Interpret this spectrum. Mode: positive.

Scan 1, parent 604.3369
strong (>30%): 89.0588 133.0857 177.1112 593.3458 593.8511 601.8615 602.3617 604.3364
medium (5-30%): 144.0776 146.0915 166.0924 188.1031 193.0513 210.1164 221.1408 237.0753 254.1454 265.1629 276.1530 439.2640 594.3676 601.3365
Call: By mass alone: 146.0915 C5H12N3O2+, 89.0588 C4H9O2+. Retention time: 3.6 min.

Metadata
Organism or sample type: Homo sapiens
MS platform: maXis impact HD
Preparation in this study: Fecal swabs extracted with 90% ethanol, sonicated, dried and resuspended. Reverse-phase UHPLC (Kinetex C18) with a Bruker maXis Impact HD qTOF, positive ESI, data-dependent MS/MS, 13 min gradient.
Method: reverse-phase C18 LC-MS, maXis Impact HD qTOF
Extract: 90% ethanol-water
Material: stool (fecal swab)
Dataset: American Gut Phase 1 - Metabolomics
